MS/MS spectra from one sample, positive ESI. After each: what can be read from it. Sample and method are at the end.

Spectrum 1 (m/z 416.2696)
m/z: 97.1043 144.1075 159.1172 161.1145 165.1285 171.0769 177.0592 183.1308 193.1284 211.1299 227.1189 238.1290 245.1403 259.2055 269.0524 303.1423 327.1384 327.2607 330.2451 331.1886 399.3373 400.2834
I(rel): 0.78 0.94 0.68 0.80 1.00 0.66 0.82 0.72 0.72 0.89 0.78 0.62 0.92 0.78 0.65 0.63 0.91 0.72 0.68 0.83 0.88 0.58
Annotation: By mass alone: 165.1285 C11H17O+, 159.1172 C12H15+. Retention 4.8 min.

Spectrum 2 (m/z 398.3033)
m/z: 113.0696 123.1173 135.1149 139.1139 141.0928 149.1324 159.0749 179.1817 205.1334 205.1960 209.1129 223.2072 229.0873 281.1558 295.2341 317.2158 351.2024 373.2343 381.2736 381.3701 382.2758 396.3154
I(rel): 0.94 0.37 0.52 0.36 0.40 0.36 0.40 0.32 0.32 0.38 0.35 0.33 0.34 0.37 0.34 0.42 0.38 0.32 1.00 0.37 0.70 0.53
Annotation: The ion is C21H40N3O4+. A better scan would help confirm this. Some main peaks are unassigned, so the spectrum may be mixed. Retention 5.7 min.

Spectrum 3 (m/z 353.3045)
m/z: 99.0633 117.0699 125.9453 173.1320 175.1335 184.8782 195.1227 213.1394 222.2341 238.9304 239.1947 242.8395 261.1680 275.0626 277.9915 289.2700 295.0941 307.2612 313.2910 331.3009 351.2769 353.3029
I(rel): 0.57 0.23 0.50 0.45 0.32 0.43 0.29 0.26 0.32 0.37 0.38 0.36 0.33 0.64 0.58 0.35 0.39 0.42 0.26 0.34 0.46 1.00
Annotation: Ion formula probably C20H42NaO3+. This ion alone may not settle the call. Some main peaks are unassigned, so the spectrum may be mixed. Retention 8.3 min.

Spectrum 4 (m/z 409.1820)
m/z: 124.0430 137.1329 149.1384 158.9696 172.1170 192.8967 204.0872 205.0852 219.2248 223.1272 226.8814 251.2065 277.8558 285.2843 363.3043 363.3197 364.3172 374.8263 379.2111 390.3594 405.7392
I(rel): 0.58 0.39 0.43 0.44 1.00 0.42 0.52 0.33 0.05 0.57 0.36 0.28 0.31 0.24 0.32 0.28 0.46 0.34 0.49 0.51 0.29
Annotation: By mass alone: 149.1384 C5H17N4O+, 137.1329 C10H17+. Retention 8.4 min.

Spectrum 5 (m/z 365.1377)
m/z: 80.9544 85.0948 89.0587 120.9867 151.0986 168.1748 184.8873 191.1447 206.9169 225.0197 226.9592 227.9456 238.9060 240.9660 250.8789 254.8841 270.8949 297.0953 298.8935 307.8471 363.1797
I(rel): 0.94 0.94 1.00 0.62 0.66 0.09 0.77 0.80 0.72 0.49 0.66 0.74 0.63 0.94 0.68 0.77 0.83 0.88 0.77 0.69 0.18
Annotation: By mass alone: 168.1748 C11H22N+, 89.0587 C4H9O2+. Possible markers: 89.0587 (polyethylene glycol unit). Retention 8.7 min.

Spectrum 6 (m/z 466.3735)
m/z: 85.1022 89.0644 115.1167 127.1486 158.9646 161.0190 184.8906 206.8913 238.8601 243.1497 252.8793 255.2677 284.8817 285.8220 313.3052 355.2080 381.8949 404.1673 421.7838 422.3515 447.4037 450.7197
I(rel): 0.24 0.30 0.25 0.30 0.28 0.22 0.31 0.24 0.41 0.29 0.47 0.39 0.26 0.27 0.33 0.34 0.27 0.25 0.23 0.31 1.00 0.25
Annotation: By mass alone: 127.1486 C9H19+, 85.1022 C6H13+. Retention 9.0 min.

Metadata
Organism or sample type: Homo sapiens
Mass spectrometer: maXis
Study design: Skin swabs from healthy volunteers were collected weekly over 9 weeks while beauty product use was stopped, then a set of common products was applied, then normal routines resumed. The study asks how personal care products change skin chemistry and how long their ingredients persist.
Time: week 9
Material: skin swab, Armpit
Clinical group: healthy
Method: C18 positive ESI, maXis Q-TOF
Treatment: personal products resumed
Title: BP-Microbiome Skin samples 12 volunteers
